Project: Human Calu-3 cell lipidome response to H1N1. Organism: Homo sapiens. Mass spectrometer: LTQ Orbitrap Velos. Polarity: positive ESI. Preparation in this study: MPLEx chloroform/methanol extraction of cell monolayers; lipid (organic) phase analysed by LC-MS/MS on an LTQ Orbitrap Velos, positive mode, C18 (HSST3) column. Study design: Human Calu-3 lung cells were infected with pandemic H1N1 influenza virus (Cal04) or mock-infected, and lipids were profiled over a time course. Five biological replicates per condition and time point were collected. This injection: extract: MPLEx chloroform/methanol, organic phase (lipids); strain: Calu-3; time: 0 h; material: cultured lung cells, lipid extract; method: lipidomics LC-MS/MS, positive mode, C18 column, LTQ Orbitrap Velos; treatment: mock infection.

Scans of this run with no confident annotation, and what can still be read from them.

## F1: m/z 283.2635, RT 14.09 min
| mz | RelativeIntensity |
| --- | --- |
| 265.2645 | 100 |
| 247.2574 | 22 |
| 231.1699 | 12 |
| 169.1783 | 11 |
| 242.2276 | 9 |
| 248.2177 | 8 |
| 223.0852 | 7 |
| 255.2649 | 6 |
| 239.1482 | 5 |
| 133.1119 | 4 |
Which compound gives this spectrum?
Composition C18H35O2+; not identified further. A better scan would help confirm this.

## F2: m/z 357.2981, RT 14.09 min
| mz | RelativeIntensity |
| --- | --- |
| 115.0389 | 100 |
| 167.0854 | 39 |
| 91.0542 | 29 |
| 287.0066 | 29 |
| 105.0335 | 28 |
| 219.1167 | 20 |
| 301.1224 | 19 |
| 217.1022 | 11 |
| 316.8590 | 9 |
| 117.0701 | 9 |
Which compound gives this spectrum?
Ion formula probably C21H41O4+. A better scan would help confirm this. Confidence 0.58.
Peaks: 117.0701 C9H9+ | 115.0389 C5H7O3+ | 105.0335 C7H5O+ | 91.0542 C7H7+

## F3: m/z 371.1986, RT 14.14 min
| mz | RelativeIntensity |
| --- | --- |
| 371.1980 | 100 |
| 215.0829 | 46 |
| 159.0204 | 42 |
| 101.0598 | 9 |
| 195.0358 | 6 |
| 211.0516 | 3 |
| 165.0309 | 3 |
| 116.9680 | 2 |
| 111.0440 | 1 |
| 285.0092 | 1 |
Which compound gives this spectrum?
Reads as metal adduct ion. Confidence 0.51.

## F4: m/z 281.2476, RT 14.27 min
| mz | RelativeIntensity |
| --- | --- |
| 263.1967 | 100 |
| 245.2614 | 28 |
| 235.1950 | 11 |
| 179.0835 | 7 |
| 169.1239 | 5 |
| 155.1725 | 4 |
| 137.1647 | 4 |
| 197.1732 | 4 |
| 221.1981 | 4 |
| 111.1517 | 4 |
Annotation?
Ion formula probably C18H33O2+. Some main peaks are unassigned, so the spectrum may be mixed.

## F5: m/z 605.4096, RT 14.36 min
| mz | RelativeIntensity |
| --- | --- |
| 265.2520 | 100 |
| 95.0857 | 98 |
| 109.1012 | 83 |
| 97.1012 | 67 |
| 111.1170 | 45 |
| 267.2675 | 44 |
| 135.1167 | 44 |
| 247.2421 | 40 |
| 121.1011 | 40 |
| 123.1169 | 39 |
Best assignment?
Tentative formulas, best first: C32H61O8S+ (91% of fragment height). Small ions: 135.1167 C10H15+, 123.1169 C9H15+, 121.1011 C9H13+, 111.1170 C8H15+, 109.1012 C8H13+, 97.1012 C7H13+, 95.0857 C7H11+.

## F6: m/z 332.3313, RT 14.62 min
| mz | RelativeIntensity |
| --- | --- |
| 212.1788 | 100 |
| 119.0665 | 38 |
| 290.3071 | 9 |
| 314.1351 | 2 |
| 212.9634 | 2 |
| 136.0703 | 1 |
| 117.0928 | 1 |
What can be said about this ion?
Composition C23H42N+; not identified further. A better scan would help confirm this.

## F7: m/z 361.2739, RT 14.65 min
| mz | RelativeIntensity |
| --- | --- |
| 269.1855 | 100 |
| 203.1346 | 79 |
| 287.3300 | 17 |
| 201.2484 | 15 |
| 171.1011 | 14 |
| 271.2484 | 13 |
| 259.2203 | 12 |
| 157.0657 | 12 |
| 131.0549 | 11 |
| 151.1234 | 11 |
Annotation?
Ion formula probably C23H37O3+. Some main peaks are unassigned, so the spectrum may be mixed.

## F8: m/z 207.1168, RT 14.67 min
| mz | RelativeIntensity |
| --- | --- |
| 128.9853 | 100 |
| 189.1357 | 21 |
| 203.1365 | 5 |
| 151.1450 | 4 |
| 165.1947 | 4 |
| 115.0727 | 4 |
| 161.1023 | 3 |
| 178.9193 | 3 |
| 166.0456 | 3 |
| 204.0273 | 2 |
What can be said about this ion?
Composition C16H15+; not identified further. A better scan would help confirm this. Some main peaks are unassigned, so the spectrum may be mixed.

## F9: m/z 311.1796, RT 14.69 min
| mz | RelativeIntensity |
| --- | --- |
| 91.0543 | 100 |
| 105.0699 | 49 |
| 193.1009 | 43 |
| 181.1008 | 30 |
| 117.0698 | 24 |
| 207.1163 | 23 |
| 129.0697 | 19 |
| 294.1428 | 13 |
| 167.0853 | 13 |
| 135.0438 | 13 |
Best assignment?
Ion formula probably C24H23+. Confidence 0.50.
Peaks: 207.1163 C16H15+ (C8H8 lost) | 193.1009 C15H13+ (C9H10 lost) | 181.1008 C14H13+ (C10H10 lost) | 167.0853 C13H11+ (C11H12 lost) | 129.0697 C10H9+ (C14H14 lost) | 117.0698 C9H9+ (C15H14 lost) | 105.0699 C8H9+ | 91.0543 C7H7+

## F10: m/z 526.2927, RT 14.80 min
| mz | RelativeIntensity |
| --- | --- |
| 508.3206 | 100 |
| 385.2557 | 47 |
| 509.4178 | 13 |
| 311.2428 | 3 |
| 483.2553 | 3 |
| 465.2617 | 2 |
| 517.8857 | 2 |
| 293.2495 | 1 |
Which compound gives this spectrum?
Composition C27H45NO7P+; not identified further. A better scan would help confirm this. Some main peaks are unassigned, so the spectrum may be mixed.

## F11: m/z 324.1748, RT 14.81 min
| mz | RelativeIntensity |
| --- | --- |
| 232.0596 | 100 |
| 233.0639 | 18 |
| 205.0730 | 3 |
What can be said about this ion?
Composition C24H22N+; not identified further. A better scan would help confirm this. Some main peaks are unassigned, so the spectrum may be mixed.

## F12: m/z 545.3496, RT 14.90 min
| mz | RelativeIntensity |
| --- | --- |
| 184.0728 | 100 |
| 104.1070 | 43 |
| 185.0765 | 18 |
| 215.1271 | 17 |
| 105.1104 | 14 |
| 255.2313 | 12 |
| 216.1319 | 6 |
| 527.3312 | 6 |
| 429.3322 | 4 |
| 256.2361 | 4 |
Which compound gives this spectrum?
Ion formula probably C31H50N2O4P+. Another ion of the same compound would help confirm this. Confidence 0.64.
Peaks: 184.0728 C5H15NO4P+ | 104.1070 C5H14NO+

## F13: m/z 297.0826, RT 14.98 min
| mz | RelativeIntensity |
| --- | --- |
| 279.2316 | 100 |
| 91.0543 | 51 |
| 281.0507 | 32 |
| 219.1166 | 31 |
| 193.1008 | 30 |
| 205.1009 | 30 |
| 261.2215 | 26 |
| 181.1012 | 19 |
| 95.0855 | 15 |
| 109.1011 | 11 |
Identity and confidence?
Small ions: 95.0855 C7H11+, 91.0543 C7H7+. Often a marker: 91.0543 (benzyl or tropylium); isomers are possible.

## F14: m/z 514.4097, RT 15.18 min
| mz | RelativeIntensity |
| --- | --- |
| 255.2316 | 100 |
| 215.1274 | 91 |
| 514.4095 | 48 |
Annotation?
Ion formula probably C29H56NO6+. Confidence 0.74.
Peaks: 514.4095 C29H56NO6+ precursor | 255.2316 C16H31O2+ | 215.1274 C11H19O4+

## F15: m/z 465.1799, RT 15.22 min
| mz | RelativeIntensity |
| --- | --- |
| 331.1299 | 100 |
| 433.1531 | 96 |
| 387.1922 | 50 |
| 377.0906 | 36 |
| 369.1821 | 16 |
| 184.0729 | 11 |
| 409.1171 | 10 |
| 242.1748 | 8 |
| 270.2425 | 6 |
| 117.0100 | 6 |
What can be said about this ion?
Losses from the precursor: CH4O to 433.1531, C4H8 to 409.1171.

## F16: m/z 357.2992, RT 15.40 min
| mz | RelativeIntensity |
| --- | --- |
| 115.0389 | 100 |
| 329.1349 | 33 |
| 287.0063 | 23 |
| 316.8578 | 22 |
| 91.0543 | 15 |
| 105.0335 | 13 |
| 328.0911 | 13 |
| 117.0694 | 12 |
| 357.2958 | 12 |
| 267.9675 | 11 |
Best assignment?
C21H41O4+; most likely C21H40O4 as [M+H]+. No structure assigned. Likely class: Fatty Acyls. Confidence 0.80.
Peaks: 357.2958 C21H41O4+ precursor | 117.0694 C9H9+ | 115.0389 C5H7O3+ | 105.0335 C7H5O+ | 91.0543 C7H7+

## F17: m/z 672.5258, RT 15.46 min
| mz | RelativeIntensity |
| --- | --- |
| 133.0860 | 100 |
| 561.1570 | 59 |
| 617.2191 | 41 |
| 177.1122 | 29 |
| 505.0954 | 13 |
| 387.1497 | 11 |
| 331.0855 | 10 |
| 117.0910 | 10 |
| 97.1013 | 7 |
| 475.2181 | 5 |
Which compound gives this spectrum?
C34H74NO11+; most likely C34H70O11 as [M+NH4]+. No structure assigned.

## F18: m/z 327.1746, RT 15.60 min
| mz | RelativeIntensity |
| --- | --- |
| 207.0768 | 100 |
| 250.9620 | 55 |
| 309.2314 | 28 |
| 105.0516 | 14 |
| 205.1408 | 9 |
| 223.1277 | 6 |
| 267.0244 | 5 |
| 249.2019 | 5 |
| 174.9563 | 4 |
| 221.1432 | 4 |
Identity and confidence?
Ion formula probably C24H23O+. A better scan would help confirm this. Some main peaks are unassigned, so the spectrum may be mixed.

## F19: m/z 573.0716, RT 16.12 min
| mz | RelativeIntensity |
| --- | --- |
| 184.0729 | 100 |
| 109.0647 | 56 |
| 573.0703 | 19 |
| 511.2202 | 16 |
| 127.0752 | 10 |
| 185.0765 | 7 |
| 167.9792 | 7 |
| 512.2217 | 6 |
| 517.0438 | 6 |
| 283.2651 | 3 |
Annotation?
Small ions: 127.0752 C7H11O2+, 109.0647 C7H9O+.

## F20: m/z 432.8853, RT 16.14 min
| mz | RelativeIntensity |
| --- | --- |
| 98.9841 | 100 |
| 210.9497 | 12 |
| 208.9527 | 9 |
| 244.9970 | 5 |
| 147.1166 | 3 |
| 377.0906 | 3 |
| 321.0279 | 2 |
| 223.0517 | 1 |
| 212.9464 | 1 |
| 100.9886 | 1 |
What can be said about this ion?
Reads as inorganic or metal-containing ion. Confidence 0.80.

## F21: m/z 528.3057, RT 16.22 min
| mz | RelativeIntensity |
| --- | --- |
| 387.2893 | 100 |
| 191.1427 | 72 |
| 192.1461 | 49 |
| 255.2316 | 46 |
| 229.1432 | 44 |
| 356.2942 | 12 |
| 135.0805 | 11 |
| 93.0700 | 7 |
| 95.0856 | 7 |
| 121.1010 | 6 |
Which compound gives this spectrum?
Probably LPE 22:5, C27H46NO7P, as [M+H]+. Confidence 0.82.
Peaks: 387.2893 C25H39O3+ (C2H8NO4P lost) | 356.2942 C24H38NO+ (C3H9O6P lost) | 255.2316 C16H31O2+ | 229.1432 C12H21O4+ | 191.1427 C13H19O+ | 135.0805 C9H11O+ | 121.1010 C9H13+ | 95.0856 C7H11+ | 93.0700 C7H9+

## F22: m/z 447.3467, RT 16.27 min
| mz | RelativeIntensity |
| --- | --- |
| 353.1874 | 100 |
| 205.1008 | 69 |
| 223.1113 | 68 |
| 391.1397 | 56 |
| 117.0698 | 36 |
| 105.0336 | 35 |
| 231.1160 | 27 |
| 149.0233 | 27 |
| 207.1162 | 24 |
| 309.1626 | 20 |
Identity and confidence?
C28H47O4+; most likely C28H46O4 as [M+H]+. No structure assigned. Confidence 0.86.
Peaks: 223.1113 C16H15O+ | 207.1162 C16H15+ | 205.1008 C16H13+ | 149.0233 C8H5O3+ | 117.0698 C9H9+ | 105.0336 C7H5O+

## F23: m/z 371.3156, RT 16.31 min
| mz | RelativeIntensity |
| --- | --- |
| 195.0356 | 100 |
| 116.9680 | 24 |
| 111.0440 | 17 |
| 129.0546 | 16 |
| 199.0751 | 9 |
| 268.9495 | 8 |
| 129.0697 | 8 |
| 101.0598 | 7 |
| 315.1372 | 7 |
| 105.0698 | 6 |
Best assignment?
Composition C22H43O4+; not identified further. Some main peaks are unassigned, so the spectrum may be mixed.

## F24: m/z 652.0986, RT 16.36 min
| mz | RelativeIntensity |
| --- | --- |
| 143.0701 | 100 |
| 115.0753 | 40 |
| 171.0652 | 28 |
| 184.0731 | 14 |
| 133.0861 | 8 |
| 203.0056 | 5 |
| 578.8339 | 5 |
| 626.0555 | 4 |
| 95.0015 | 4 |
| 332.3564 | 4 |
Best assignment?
Small ions: 171.0652 C8H11O4+, 143.0701 C7H11O3+, 133.0861 C6H13O3+, 115.0753 C6H11O2+.

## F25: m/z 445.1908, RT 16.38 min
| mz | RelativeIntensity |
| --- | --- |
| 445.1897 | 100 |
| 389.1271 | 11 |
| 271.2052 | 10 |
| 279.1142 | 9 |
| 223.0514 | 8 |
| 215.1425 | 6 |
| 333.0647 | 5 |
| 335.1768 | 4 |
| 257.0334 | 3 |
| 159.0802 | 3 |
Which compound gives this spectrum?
Tentative formulas, best first: C21H35O6P2+ (97% of fragment height). Losses from the precursor: C4H8 to 389.1271.

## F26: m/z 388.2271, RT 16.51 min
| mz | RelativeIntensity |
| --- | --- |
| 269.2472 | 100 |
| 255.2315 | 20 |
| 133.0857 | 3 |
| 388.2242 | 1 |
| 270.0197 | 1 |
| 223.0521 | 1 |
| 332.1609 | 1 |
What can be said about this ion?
Tentative formulas, best first: C18H34N3O4S+ (83% of fragment height).

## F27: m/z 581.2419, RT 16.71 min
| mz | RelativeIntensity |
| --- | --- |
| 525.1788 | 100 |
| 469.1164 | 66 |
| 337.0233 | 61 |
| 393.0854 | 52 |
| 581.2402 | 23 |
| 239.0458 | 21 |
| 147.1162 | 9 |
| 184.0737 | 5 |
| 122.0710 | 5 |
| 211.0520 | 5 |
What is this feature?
Losses from the precursor: C4H8 to 525.1788. Small ions: 147.1162 C11H15+, 122.0710 C6H8N3+.

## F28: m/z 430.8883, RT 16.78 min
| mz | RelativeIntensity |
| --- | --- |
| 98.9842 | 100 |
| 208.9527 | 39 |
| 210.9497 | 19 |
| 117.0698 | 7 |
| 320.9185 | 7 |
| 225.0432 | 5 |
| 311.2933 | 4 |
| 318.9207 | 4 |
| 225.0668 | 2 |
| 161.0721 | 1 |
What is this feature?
Reads as inorganic or metal-containing ion. Confidence 0.80.

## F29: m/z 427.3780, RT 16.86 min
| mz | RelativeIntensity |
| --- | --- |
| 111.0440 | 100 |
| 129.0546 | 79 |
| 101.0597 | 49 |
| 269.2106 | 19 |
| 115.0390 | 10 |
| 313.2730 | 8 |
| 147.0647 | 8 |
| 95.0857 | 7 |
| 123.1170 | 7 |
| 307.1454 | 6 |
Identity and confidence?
C26H51O4+; most likely C26H50O4 as [M+H]+. No structure assigned. Confidence 0.97.
Peaks: 313.2730 C19H37O3+ (C7H14O lost) | 269.2106 C16H29O3+ (C10H22O lost) | 147.0647 C6H11O4+ | 129.0546 C6H9O3+ | 123.1170 C9H15+ | 115.0390 C5H7O3+ | 111.0440 C6H7O2+ | 101.0597 C5H9O2+ | 95.0857 C7H11+
Ranked candidates for C26H50O4 [M+H]+: 21% bis(8-methylnonyl) hexanedioate, CC(C)CCCCCCCOC(=O)CCCCC(=O)OCCCCCCCC(C)C | 8% didecyl hexanedioate, CCCCCCCCCCOC(=O)CCCCC(=O)OCCCCCCCCCC | 3% bis(5-methyl-2-propan-2-ylhexyl) hexanedioate, CC(C)CCC(COC(=O)CCCCC(=O)OCC(CCC(C)C)C(C)C)C(C)C | 68% something else

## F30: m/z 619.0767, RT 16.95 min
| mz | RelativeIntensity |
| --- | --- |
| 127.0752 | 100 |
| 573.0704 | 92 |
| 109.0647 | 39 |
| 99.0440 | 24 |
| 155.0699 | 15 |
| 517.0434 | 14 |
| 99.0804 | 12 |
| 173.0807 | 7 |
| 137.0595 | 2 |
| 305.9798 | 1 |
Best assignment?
Tentative formulas, best first: C23H28BrN2O13+ (100% of fragment height); C17H24N4O19P+ (100% of fragment height). Losses from the precursor: CH2O2 to 573.0704. Small ions: 155.0699 C8H11O3+, 127.0752 C7H11O2+, 109.0647 C7H9O+, 99.0804 C6H11O+, 99.0440 C5H7O2+.

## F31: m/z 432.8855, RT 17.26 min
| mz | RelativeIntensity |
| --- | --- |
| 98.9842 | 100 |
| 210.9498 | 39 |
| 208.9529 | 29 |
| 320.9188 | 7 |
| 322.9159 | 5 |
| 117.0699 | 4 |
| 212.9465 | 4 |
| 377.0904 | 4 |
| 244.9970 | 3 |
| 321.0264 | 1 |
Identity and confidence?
Reads as inorganic or metal-containing ion. Confidence 0.80.

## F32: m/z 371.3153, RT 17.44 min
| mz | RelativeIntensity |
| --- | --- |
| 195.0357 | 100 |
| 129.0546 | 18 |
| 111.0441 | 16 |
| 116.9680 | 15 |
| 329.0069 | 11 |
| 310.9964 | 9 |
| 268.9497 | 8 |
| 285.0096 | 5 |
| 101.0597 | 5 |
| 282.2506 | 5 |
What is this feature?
Composition C22H43O4+; not identified further. Some main peaks are unassigned, so the spectrum may be mixed.

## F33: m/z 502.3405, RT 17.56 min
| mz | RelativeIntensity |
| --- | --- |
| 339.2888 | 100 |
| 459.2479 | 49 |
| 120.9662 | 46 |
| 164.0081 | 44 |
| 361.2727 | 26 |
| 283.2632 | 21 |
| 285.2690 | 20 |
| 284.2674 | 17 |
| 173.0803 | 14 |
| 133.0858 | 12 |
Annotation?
Small ions: 133.0858 C6H13O3+.

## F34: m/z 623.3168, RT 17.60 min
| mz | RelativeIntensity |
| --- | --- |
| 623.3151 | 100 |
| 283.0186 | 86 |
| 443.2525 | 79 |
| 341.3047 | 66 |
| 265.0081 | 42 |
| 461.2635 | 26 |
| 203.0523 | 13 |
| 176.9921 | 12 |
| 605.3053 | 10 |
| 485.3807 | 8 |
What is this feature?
A weak lead: LPI 18:0, C27H53O12P, [M+Na]+. Confidence 0.53.
Peaks: 623.3151 C27H53NaO12P+ precursor | 605.3053 C27H51NaO11P+ (H2O lost) | 461.2635 C21H43NaO7P+ (C6H10O5 lost) | 443.2525 C21H41NaO6P+ (C6H12O6 lost) | 341.3047 C21H41O3+ | 283.0186 C6H13NaO9P+ | 265.0081 C6H11NaO8P+ | 203.0523 C6H12NaO6+ | 176.9921 C3H7NaO5P+
